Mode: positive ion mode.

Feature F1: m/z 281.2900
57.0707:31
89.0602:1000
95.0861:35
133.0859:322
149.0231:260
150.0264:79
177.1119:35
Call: Formula: undetermined. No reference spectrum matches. tR 15.1 min.

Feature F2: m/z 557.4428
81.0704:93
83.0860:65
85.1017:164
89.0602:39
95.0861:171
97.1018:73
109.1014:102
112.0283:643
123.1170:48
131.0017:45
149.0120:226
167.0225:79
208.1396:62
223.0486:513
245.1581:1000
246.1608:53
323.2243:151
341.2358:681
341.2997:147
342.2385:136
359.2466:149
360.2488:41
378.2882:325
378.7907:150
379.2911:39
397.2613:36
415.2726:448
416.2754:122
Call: By mass alone: 109.1014 C8H13+, 97.1018 C7H13+, 95.0861 C7H11+, 85.1017 C6H13+, 83.0860 C6H11+, 81.0704 C6H9+. Formula: undetermined. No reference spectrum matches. tR 15.2 min.

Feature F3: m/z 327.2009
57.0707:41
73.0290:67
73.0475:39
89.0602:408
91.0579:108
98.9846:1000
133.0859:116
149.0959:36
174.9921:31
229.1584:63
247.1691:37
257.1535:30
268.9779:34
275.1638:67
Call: Best ion formula, uncertain: C14H31O8+. This spectrum alone may not be enough to confirm it. Some main peaks are unassigned, so the spectrum may be mixed. tR 14.9 min.

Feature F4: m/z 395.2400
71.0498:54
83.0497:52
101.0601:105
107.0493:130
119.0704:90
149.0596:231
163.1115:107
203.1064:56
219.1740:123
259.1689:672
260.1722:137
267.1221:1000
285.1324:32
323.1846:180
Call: By mass alone: 119.0704 C5H11O3+, 107.0493 C7H7O+, 101.0601 C5H9O2+, 83.0497 C5H7O+, 71.0498 C4H7O+. Formula: undetermined. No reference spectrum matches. tR 14.9 min.

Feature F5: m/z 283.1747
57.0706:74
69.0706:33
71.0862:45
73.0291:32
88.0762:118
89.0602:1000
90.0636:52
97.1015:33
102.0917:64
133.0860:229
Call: Main product ions: 133.0860 C6H13O3+, 89.0602 C4H9O2+, 71.0862 C5H11+, 57.0706 C4H9+. [M+H]+ of C12H26O7, probably Hexaethylene glycol, OCCOCCOCCOCCOCCOCCO. Likely class: Organooxygen compounds. tR 15.2 min.
Possible structures for C12H26O7 [M+H]+ (probability): Hexaethylene glycol, OCCOCCOCCOCCOCCOCCO (0.81); none of these (0.19)

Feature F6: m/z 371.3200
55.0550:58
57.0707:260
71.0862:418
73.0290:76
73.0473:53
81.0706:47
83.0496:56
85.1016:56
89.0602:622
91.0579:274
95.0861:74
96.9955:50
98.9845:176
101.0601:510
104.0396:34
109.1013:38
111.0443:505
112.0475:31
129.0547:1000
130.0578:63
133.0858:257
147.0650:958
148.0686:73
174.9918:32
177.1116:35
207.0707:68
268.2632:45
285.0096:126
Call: By mass alone: 129.0547 C6H9O3+, 111.0443 C6H7O2+, 101.0601 C5H9O2+, 95.0861 C7H11+, 89.0602 C4H9O2+, 73.0290 C3H5O2+, 71.0862 C5H11+, 55.0550 C4H7+. Formula: undetermined. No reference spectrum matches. tR 15.2 min.

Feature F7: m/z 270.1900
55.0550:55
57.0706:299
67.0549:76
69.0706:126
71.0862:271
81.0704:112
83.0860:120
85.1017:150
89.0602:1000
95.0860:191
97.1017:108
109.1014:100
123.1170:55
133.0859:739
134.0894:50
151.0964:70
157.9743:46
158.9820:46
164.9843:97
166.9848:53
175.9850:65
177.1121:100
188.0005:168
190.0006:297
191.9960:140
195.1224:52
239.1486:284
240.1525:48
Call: Losses from the precursor: CH5N to 239.1486. [M+NH4]+ of C11H24O6; a weak lead is 2,5,8,11,14-Pentaoxahexadecan-16-ol, COCCOCCOCCOCCOCCO or something close to it. tR 15.1 min.
Possible structures for C11H24O6 [M+NH4]+ (probability): 2,5,8,11,14-Pentaoxahexadecan-16-ol, COCCOCCOCCOCCOCCO (0.39); none of these (0.61)

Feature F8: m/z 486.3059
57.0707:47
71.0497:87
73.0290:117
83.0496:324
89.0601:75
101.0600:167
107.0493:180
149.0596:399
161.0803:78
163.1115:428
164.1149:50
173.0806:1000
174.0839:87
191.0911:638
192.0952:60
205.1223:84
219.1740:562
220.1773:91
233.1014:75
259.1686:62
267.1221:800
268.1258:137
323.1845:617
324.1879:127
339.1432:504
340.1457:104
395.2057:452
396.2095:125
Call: By mass alone: 107.0493 C7H7O+, 101.0600 C5H9O2+, 89.0601 C4H9O2+, 83.0496 C5H7O+, 73.0290 C3H5O2+, 71.0497 C4H7O+. Formula: undetermined. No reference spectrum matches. tR 14.9 min.

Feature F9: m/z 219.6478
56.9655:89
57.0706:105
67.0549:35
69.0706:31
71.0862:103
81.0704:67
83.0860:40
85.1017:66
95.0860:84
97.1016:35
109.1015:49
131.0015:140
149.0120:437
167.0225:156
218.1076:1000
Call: Formula: undetermined. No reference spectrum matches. tR 15.0 min.

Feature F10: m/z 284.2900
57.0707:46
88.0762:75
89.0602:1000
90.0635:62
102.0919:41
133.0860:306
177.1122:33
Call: Formula: undetermined. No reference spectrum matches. tR 15.2 min.

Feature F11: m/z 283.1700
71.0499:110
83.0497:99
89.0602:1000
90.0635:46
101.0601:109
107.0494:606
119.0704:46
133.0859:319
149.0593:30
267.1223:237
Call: By mass alone: 133.0859 C6H13O3+, 107.0494 C7H7O+, 101.0601 C5H9O2+, 89.0602 C4H9O2+, 83.0497 C5H7O+, 71.0499 C4H7O+. Formula: undetermined. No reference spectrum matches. tR 14.9 min.

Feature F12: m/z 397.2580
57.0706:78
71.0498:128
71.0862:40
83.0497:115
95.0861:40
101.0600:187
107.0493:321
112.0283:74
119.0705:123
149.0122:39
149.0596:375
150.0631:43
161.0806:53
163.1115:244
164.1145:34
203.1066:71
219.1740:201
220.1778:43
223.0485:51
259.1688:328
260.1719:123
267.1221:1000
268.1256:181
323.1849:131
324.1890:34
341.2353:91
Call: Peaks explained: 163.1115 C11H15O+, 149.0596 C9H9O2+, 119.0705 C5H11O3+, 107.0493 C7H7O+, 101.0600 C5H9O2+, 71.0498 C4H7O+. Ion formula C22H37O6+; adduct and structure open. tR 15.0 min.

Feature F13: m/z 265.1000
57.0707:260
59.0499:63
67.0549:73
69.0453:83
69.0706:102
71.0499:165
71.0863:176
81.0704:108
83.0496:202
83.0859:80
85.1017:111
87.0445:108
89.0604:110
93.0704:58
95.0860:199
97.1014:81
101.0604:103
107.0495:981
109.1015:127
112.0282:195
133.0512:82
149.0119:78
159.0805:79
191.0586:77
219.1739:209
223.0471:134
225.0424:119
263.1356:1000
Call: By mass alone: 109.1015 C8H13+, 107.0495 C7H7O+, 95.0860 C7H11+, 87.0445 C4H7O2+, 85.1017 C6H13+, 83.0496 C5H7O+, 71.0863 C5H11+, 71.0499 C4H7O+. Formula: undetermined. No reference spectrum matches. tR 15.0 min.

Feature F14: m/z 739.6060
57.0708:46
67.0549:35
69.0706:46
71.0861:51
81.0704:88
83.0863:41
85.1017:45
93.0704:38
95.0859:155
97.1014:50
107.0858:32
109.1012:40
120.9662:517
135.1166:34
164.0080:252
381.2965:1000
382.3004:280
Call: Main product ions: 97.1014 C7H13+, 95.0859 C7H11+, 81.0704 C6H9+, 71.0861 C5H11+. Ion formula C42H84NaO8+; adduct and structure open. tR 15.1 min.

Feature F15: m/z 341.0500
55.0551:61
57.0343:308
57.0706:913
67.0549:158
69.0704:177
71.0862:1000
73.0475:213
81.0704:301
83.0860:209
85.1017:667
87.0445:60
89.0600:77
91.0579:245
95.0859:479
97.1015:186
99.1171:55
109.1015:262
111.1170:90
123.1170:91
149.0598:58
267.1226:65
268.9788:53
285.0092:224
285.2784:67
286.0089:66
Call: By mass alone: 109.1015 C8H13+, 97.1015 C7H13+, 95.0859 C7H11+, 85.1017 C6H13+, 83.0860 C6H11+, 81.0704 C6H9+, 71.0862 C5H11+, 57.0343 C3H5O+. Formula: undetermined. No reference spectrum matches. tR 15.2 min.

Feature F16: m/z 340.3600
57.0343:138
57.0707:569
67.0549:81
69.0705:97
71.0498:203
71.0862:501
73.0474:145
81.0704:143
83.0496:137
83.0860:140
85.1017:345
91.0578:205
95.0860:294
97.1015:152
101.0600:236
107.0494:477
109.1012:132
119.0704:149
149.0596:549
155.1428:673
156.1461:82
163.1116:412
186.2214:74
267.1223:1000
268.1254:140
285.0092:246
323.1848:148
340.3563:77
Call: By mass alone: 119.0704 C5H11O3+, 107.0494 C7H7O+, 101.0600 C5H9O2+, 97.1015 C7H13+, 95.0860 C7H11+, 85.1017 C6H13+, 71.0862 C5H11+, 71.0498 C4H7O+. Formula: undetermined. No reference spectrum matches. tR 15.0 min.

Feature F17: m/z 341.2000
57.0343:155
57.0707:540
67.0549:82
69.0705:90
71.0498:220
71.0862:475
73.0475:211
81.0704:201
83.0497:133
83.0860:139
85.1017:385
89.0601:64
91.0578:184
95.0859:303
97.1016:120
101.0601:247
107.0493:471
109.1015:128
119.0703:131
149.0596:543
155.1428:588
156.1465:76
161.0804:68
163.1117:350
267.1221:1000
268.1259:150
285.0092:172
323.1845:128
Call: By mass alone: 107.0493 C7H7O+, 101.0601 C5H9O2+, 95.0859 C7H11+, 85.1017 C6H13+, 83.0860 C6H11+, 81.0704 C6H9+, 71.0862 C5H11+, 71.0498 C4H7O+. Formula: undetermined. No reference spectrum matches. tR 15.0 min.

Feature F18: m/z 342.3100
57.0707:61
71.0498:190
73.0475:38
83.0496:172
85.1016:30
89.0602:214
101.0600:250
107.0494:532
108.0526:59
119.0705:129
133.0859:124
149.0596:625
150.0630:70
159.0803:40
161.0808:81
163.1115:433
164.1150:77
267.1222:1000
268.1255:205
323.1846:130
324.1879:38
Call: By mass alone: 119.0705 C5H11O3+, 107.0494 C7H7O+, 101.0600 C5H9O2+, 89.0602 C4H9O2+, 83.0496 C5H7O+, 71.0498 C4H7O+. Formula: undetermined. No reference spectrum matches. tR 14.9 min.

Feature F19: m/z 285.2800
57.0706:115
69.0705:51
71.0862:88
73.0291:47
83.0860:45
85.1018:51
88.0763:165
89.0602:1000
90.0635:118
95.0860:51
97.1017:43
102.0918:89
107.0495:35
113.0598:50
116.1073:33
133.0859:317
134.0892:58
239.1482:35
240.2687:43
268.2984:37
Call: By mass alone: 89.0602 C4H9O2+, 85.1018 C6H13+, 71.0862 C5H11+, 69.0705 C5H9+, 57.0706 C4H9+. Formula: undetermined. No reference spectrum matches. tR 15.2 min.

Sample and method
Source: Theonella swinhoei
Instrument: Q Exactive
Preparation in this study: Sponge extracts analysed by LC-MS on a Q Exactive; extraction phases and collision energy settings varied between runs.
Data set: Theonella swinhoei (white chemotype)
